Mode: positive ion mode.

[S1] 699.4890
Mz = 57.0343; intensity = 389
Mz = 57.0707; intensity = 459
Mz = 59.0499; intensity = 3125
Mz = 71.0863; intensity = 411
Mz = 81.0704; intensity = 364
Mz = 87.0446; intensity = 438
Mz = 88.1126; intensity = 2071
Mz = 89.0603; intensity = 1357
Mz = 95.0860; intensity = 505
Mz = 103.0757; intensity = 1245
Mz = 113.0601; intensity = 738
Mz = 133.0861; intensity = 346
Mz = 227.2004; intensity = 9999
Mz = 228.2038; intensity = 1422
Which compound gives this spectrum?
Small ions: 113.0601 C6H9O2+, 103.0757 C5H11O2+, 95.0860 C7H11+, 89.0603 C4H9O2+, 88.1126 C5H14N+, 59.0499 C3H7O+. No formula scored well. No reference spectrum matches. RT = 31.2 min

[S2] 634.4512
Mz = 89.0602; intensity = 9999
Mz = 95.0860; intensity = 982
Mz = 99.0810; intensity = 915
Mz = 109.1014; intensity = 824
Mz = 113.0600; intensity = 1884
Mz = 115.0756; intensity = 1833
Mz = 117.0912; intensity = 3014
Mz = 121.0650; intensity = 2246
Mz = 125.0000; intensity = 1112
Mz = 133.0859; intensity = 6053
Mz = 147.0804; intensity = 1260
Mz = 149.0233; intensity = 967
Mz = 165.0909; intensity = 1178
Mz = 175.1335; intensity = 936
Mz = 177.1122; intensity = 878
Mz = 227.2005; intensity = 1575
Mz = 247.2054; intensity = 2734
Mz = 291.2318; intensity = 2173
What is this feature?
Small ions: 115.0756 C6H11O2+, 113.0600 C6H9O2+, 109.1014 C8H13+, 99.0810 C6H11O+, 95.0860 C7H11+, 89.0602 C4H9O2+. No formula scored well. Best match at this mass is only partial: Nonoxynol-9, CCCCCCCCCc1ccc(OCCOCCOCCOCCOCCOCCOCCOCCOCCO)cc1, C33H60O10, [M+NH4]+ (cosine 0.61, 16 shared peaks). RT = 31.1 min

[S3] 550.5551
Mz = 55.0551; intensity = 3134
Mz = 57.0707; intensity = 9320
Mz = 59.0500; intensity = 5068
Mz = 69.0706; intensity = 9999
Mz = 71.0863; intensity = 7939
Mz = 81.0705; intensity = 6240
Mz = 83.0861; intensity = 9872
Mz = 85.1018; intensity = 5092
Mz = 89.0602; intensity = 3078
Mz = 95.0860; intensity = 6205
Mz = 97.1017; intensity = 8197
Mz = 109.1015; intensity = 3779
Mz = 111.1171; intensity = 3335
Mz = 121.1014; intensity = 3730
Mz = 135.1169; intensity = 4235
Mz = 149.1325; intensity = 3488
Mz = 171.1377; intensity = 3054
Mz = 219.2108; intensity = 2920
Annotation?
Small ions: 149.1325 C11H17+, 135.1169 C10H15+, 121.1014 C9H13+, 111.1171 C8H15+, 109.1015 C8H13+, 97.1017 C7H13+, 95.0860 C7H11+, 89.0602 C4H9O2+, 85.1018 C6H13+, 83.0861 C6H11+, 81.0705 C6H9+, 71.0863 C5H11+, 69.0706 C5H9+, 59.0500 C3H7O+, 57.0707 C4H9+, 55.0551 C4H7+. No formula scored well. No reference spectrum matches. RT = 31.1 min

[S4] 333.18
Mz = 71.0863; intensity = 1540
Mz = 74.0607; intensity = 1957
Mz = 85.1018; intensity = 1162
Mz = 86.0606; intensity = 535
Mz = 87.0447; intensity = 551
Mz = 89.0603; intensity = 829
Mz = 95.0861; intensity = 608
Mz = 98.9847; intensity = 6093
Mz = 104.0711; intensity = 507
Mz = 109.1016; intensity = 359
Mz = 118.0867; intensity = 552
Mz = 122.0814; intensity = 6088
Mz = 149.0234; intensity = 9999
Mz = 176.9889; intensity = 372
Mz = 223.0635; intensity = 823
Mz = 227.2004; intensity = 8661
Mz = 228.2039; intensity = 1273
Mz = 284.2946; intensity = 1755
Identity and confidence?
Small ions: 122.0814 C4H12NO3+, 118.0867 C5H12NO2+, 104.0711 C4H10NO2+, 95.0861 C7H11+, 89.0603 C4H9O2+, 87.0447 C4H7O2+, 86.0606 C4H8NO+, 85.1018 C6H13+, 74.0607 C3H8NO+, 71.0863 C5H11+. No formula scored well. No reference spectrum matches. RT = 31.1 min

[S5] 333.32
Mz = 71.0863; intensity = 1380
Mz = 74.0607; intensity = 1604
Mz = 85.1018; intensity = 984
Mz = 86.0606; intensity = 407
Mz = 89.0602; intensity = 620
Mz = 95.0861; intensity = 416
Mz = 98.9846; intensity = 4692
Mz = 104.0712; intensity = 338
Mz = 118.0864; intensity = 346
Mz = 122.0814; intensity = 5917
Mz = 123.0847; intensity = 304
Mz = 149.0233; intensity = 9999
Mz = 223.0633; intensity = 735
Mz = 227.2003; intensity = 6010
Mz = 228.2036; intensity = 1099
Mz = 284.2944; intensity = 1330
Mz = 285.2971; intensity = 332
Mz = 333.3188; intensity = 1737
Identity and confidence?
Small ions: 122.0814 C4H12NO3+, 89.0602 C4H9O2+, 85.1018 C6H13+, 74.0607 C3H8NO+, 71.0863 C5H11+. No formula scored well. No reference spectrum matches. RT = 31.1 min

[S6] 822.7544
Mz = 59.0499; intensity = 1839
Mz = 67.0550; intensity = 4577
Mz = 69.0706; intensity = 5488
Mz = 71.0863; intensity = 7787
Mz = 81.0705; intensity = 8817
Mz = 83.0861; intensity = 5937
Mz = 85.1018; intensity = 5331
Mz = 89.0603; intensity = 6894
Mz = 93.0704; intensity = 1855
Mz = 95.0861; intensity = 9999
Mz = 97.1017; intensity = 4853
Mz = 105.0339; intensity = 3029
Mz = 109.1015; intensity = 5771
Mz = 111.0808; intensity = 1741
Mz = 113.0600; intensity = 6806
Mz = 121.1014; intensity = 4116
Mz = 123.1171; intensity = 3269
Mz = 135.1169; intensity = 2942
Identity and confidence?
Small ions: 135.1169 C10H15+, 123.1171 C9H15+, 121.1014 C9H13+, 113.0600 C6H9O2+, 111.0808 C7H11O+, 109.1015 C8H13+, 97.1017 C7H13+, 95.0861 C7H11+, 93.0704 C7H9+, 89.0603 C4H9O2+, 85.1018 C6H13+, 83.0861 C6H11+, 81.0705 C6H9+, 71.0863 C5H11+, 69.0706 C5H9+, 67.0550 C5H7+, 59.0499 C3H7O+. No formula scored well. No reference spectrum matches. RT = 31.2 min

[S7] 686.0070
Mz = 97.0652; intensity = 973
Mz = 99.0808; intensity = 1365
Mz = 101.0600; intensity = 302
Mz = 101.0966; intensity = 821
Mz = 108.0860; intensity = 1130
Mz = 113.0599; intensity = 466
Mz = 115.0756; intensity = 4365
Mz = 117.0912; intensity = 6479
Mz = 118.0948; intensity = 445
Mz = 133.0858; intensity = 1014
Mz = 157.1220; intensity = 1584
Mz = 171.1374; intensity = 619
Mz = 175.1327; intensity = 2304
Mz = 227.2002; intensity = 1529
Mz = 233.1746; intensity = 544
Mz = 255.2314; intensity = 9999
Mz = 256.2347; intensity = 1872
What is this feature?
Small ions: 115.0756 C6H11O2+, 101.0966 C6H13O+, 99.0808 C6H11O+, 97.0652 C6H9O+. No formula scored well. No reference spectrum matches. RT = 31.2 min

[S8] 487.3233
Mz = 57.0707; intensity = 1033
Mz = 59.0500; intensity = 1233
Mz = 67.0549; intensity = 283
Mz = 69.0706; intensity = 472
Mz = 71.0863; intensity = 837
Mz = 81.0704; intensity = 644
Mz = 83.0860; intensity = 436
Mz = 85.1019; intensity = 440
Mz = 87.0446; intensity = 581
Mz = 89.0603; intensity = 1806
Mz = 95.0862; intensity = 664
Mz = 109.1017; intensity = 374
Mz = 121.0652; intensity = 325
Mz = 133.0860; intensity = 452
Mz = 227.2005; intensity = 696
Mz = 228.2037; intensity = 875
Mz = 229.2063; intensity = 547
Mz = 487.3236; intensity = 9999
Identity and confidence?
Small ions: 121.0652 C8H9O+, 109.1017 C8H13+, 95.0862 C7H11+, 89.0603 C4H9O2+, 87.0446 C4H7O2+, 85.1019 C6H13+, 83.0860 C6H11+, 81.0704 C6H9+, 71.0863 C5H11+, 69.0706 C5H9+, 67.0549 C5H7+, 59.0500 C3H7O+, 57.0707 C4H9+. No formula scored well. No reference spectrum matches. RT = 31.2 min

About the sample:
Organism or sample type: Theonella swinhoei
Acquired on: Q Exactive
Preparation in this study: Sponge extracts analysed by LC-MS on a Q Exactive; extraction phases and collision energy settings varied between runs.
Dataset: Theonella swinhoei (white chemotype)
Accession: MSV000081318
